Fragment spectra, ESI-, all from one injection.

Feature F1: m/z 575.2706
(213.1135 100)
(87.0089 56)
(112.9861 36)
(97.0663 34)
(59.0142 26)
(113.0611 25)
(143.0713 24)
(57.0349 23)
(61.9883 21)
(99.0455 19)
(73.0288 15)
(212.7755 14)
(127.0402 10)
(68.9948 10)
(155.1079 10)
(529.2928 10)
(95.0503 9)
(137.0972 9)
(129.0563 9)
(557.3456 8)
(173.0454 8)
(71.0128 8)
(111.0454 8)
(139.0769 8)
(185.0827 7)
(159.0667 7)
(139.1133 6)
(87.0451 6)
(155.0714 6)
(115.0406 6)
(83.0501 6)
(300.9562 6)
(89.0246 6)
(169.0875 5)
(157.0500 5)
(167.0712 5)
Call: By mass alone: 97.0663 C6H9O-, 87.0089 C3H3O3-, 59.0142 C2H3O2-. No confident formula. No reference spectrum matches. The spectrum may be mixed. Elutes at 1.6 min. Energy setting: 28.

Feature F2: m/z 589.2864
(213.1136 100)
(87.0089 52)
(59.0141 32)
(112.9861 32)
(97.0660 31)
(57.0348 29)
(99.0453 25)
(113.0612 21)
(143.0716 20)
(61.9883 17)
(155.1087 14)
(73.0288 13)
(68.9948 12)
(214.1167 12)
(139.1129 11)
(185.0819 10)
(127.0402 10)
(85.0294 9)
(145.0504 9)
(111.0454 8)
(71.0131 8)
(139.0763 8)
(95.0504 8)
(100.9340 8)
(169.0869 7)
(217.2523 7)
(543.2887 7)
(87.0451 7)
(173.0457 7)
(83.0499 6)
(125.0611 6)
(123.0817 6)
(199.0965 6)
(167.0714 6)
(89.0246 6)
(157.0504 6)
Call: By mass alone: 97.0660 C6H9O-, 87.0089 C3H3O3-, 59.0141 C2H3O2-. No confident formula. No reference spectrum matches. The spectrum may be mixed. Elutes at 1.6 min. Energy setting: 28.

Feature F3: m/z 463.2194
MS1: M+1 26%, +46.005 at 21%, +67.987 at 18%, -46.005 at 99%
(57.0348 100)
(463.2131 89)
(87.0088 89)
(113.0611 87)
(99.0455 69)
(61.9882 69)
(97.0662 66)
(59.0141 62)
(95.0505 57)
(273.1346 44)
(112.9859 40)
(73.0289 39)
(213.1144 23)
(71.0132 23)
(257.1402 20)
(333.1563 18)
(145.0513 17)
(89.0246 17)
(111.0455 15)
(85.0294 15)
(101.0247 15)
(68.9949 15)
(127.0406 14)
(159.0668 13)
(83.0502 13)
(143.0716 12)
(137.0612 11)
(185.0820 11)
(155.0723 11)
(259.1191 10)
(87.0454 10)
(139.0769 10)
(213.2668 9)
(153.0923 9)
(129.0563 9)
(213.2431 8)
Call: By mass alone: 113.0611 C6H9O2-, 87.0088 C3H3O3-, 57.0348 C3H5O-. No confident formula. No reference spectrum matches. Elutes at 1.6 min. Energy setting: 28.

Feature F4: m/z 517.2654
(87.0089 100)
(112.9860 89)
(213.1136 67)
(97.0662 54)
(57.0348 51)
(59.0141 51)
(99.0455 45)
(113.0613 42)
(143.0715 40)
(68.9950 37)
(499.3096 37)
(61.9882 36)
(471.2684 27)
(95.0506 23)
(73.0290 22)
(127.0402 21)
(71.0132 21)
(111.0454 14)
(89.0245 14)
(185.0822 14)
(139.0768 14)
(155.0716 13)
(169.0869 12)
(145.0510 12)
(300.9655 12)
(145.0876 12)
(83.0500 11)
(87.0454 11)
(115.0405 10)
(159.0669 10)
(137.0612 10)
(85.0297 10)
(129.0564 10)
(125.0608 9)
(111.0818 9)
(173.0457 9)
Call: Main product ions: 213.1136 C11H17O4-, 87.0089 C3H3O3-. Tentative composition C25H41O11-. The spectrum may be mixed. Elutes at 1.6 min. Energy setting: 28.

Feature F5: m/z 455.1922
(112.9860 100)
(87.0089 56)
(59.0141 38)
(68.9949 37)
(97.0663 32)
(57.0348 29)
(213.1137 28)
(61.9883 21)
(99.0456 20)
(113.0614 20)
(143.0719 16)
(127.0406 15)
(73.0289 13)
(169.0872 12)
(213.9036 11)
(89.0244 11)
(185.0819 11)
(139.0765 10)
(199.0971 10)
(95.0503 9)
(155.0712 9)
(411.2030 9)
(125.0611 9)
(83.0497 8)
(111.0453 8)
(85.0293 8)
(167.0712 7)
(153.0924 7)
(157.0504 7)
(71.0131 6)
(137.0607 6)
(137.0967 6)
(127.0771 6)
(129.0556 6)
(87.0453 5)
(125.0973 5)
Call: Tentative composition C20H32NaO10-. This ion alone may not settle the call. The spectrum may be mixed. Elutes at 1.6 min. Energy setting: 28.

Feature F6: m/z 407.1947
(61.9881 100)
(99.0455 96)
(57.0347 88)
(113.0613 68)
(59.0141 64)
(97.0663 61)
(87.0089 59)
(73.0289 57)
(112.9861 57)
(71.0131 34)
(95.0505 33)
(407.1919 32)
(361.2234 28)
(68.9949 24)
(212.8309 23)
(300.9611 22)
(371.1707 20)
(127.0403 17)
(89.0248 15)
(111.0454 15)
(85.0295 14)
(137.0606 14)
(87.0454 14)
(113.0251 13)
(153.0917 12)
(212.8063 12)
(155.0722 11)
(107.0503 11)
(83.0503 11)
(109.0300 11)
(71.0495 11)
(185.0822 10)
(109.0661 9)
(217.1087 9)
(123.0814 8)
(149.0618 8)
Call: By mass alone: 113.0613 C6H9O2-, 99.0455 C5H7O2-, 57.0347 C3H5O-. Formula candidates: C19H27N4O6- (75% of fragment height). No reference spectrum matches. The spectrum may be mixed. Elutes at 1.6 min. Energy setting: 28.

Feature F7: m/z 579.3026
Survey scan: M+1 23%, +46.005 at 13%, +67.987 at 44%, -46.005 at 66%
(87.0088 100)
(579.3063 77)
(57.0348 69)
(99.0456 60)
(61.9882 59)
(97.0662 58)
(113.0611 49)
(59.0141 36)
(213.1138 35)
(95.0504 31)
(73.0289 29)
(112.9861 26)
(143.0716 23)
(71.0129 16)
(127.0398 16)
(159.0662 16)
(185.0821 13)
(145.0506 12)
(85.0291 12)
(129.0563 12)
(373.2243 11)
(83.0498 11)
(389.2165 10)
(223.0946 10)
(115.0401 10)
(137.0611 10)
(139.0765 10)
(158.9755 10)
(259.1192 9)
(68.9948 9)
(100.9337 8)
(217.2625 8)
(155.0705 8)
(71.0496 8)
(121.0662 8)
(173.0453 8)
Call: Assigned ions: 87.0088 C3H3O3-, 57.0348 C3H5O-. Tentative composition C27H47O13-. Elutes at 1.6 min. Energy setting: 28.

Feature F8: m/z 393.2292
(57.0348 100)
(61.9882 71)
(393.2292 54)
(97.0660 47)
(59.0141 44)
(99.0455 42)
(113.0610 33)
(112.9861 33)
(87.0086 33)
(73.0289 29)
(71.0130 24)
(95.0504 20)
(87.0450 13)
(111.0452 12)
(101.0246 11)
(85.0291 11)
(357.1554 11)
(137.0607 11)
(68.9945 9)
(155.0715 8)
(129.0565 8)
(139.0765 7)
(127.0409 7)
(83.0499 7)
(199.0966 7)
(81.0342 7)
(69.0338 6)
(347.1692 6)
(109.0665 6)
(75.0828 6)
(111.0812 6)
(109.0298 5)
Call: By mass alone: 97.0660 C6H9O-, 59.0141 C2H3O2-, 57.0348 C3H5O-. No confident formula. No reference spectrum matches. The spectrum may be mixed. Elutes at 1.6 min. Energy setting: 28.

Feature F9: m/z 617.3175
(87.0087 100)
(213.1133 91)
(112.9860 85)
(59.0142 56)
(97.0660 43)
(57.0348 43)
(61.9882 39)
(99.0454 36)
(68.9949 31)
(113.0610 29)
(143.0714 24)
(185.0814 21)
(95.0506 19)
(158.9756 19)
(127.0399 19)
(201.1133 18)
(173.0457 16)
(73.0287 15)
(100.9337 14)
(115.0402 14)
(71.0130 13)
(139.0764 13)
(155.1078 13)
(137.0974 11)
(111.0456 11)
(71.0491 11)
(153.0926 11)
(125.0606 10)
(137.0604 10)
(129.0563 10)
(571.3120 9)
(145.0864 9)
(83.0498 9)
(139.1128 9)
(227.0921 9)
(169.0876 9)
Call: By mass alone: 97.0660 C6H9O-, 87.0087 C3H3O3-, 59.0142 C2H3O2-. No confident formula. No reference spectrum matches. The spectrum may be mixed. Elutes at 1.6 min. Energy setting: 28.

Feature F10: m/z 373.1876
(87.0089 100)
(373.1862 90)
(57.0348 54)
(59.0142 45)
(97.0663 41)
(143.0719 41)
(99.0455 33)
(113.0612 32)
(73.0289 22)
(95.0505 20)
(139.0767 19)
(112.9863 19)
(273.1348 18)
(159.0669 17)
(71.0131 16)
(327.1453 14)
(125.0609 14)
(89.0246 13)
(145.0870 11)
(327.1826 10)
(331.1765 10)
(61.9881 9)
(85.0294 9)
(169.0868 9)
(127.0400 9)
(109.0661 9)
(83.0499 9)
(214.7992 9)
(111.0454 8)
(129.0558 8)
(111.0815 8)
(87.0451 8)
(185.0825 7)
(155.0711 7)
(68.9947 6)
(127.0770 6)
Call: The ion is C18H29O8-. This scan alone may not settle the call. The spectrum may be mixed. Elutes at 1.7 min. Energy setting: 28.

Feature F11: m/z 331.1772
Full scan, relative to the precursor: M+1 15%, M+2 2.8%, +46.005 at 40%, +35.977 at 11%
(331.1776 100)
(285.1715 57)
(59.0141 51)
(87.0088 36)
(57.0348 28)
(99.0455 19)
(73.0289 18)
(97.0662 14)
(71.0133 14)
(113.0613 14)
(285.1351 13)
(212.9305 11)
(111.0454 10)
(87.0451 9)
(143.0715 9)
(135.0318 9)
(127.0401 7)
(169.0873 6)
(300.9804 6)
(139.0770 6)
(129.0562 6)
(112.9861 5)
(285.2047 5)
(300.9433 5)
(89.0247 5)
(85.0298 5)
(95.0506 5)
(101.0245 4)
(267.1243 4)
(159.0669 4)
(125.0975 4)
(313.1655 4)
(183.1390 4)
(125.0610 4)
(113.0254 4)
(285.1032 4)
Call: Neutral losses: CH2O2 to 285.1715, C2H6O to 285.1351. Tentative composition C16H27O7-. Elutes at 1.7 min. Energy setting: 28.

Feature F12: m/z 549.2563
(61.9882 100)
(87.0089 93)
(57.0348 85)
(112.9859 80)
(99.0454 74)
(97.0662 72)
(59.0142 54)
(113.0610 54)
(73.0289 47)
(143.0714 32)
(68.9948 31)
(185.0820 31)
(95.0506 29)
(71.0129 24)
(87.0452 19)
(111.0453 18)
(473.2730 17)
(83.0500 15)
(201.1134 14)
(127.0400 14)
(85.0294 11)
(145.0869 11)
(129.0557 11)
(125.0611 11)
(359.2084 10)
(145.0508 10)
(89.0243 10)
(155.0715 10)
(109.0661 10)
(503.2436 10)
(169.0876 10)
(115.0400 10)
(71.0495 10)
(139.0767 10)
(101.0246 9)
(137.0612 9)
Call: Tentative composition C25H41O13-. This ion alone may not settle the call. The spectrum may be mixed. Elutes at 1.7 min. Energy setting: 28.

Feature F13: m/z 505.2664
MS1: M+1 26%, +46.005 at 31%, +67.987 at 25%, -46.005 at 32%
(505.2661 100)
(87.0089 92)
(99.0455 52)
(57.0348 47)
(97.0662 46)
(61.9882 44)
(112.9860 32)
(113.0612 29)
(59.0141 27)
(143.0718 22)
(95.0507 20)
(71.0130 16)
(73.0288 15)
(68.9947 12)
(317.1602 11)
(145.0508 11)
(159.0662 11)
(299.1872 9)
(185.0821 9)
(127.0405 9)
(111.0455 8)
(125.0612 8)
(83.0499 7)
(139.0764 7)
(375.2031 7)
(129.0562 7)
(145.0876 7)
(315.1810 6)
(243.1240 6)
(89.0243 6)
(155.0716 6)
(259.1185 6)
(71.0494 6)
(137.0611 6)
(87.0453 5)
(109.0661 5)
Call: Peaks explained: 99.0455 C5H7O2-, 87.0089 C3H3O3-. Tentative composition C24H41O11-. Elutes at 1.7 min. Energy setting: 28.

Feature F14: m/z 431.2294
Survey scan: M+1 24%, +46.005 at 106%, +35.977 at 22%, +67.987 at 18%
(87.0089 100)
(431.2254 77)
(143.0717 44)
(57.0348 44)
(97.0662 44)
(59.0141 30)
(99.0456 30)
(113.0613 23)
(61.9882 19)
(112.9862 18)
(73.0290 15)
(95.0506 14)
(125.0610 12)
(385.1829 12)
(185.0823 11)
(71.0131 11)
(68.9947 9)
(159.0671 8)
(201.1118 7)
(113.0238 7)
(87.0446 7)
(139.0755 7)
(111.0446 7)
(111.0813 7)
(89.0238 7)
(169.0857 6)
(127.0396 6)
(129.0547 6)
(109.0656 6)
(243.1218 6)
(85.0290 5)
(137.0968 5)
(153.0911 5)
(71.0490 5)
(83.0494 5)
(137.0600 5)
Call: By mass alone: 143.0717 C7H11O3-, 87.0089 C3H3O3-, 57.0348 C3H5O-. Formula candidates: C22H31N4O5- (88% of fragment height). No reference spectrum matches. Elutes at 1.7 min. Energy setting: 28.

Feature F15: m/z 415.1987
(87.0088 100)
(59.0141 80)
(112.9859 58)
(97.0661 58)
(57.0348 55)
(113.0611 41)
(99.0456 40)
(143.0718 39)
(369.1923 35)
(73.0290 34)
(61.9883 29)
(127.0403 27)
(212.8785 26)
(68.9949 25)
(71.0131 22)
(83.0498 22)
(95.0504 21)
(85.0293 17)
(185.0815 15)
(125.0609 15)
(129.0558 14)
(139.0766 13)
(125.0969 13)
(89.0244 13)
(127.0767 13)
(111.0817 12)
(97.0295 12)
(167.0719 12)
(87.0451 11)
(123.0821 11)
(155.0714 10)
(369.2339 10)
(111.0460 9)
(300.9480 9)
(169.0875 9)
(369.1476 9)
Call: Neutral losses: CH2O2 to 369.1923. Tentative composition C20H31O9-. This ion alone may not settle the call. The spectrum may be mixed. Elutes at 1.7 min. Energy setting: 28.

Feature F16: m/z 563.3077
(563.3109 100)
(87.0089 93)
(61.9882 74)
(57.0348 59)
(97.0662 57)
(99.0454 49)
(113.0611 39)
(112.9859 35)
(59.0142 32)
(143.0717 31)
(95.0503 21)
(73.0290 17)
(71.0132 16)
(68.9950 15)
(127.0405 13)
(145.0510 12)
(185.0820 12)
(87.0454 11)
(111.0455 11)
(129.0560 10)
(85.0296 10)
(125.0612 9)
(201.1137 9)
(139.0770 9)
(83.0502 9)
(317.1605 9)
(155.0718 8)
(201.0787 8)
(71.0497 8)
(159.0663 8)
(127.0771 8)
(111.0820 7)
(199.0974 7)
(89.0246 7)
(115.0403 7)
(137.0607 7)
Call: By mass alone: 97.0662 C6H9O-, 87.0089 C3H3O3-, 57.0348 C3H5O-. No confident formula. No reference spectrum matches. The spectrum may be mixed. Elutes at 1.7 min. Energy setting: 28.

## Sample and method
Species: Mus musculus
Instrument: Thermo Q Exactive HF hybrid Orbitrap
Material: liver
Medium: standard chow diet
Data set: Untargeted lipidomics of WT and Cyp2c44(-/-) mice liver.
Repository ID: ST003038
